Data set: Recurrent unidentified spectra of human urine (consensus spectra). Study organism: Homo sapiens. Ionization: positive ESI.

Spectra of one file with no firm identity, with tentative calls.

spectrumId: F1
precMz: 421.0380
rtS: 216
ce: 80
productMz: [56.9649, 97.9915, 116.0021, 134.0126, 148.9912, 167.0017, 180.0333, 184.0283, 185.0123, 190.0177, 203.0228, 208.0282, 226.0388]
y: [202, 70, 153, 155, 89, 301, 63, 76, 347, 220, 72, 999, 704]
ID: Ranked ion formulas (unconfirmed): C22H11ClFN2O4+ 0.53. If right, neutral C22H10ClFN2O4, [M+H]+. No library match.

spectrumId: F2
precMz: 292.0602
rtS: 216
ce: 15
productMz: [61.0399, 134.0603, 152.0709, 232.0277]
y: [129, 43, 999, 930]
label: [null, "C8H8NO+ loss of CH6N2O5S", "C8H10NO2+ loss of CH4N2O4S", "C8H10NO5S+ loss of CH4N2O"]
ID: Ion formula probably C9H14N3O6S+. Estimated probability 0.85.

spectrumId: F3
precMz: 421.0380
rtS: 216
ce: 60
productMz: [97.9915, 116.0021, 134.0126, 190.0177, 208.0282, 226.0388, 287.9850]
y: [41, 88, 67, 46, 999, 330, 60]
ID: No confident formula. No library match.

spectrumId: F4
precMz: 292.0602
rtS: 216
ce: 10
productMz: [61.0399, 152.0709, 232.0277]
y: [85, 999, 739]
label: [null, "C8H10NO2+ loss of CH4N2O4S", "C8H10NO5S+ loss of CH4N2O"]
ID: Ion formula probably C9H14N3O6S+. Estimated probability 0.85.

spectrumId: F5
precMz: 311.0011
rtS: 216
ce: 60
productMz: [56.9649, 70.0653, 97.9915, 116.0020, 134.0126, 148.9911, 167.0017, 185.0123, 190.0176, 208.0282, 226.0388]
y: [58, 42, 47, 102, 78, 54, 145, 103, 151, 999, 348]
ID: Likely calcium adduct ion: CaC10H11N2O5S+. Estimated probability 0.59.

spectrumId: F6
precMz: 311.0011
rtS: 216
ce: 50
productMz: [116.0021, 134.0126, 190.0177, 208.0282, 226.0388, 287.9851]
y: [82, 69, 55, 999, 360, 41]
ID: Likely calcium adduct ion: CaC10H11N2O5S+. Estimated probability 0.59.

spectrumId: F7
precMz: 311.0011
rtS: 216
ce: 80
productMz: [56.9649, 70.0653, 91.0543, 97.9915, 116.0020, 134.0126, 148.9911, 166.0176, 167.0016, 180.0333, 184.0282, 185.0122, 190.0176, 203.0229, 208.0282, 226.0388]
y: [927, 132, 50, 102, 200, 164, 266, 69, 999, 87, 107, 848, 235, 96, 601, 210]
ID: Fragments with one fitting formula: 91.0543 C7H7+, 70.0653 C4H8N+. No confident formula. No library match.

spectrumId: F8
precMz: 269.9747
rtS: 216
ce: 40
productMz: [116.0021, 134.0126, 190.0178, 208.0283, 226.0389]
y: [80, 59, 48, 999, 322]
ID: Likely metal adduct ion. Estimated probability 0.67.

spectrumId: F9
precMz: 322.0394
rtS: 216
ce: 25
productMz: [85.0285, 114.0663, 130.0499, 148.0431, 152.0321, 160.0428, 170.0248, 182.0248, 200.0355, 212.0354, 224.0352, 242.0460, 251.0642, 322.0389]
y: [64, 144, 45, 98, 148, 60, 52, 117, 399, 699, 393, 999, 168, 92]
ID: Fragments with one fitting formula: 114.0663 C4H8N3O+, 85.0285 C4H5O2+. Ranked ion formulas (unconfirmed): C9H17NNaO6S2+ 0.25. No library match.

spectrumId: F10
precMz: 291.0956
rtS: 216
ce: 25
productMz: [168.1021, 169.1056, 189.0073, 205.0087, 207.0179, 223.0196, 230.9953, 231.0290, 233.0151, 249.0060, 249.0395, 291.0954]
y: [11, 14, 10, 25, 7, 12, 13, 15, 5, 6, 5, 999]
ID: The ion is C12H16N2NaO5+. This ion alone may not settle the call.

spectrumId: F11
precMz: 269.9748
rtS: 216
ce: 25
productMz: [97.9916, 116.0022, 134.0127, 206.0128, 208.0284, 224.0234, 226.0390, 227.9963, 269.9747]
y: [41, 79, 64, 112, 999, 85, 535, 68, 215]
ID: Likely metal adduct ion. Estimated probability 0.67.

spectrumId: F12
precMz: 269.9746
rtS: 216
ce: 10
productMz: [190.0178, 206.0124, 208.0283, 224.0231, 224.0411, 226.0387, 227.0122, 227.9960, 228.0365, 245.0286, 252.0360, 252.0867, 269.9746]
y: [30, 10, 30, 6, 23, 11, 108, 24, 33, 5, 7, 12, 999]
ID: Likely calcium adduct ion: CaC8H8NO5S+. Estimated probability 0.50.

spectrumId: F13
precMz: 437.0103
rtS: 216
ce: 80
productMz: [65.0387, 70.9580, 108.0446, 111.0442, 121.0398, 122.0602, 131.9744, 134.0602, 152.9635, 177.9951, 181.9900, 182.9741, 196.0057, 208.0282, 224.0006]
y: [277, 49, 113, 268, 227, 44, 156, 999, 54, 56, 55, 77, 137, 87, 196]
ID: Fragments with one fitting formula: 111.0442 C6H7O2+, 108.0446 C6H6NO+, 65.0387 C5H5+. No confident formula. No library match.

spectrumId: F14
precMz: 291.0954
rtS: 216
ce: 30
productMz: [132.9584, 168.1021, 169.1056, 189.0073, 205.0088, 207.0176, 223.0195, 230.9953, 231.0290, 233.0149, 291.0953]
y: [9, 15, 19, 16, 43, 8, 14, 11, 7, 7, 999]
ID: The ion is C12H16N2NaO5+. This ion alone may not settle the call.

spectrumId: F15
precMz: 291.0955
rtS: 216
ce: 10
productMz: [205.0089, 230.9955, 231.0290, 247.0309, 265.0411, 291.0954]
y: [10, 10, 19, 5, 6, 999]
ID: The ion is C12H16N2NaO5+. This ion alone may not settle the call.
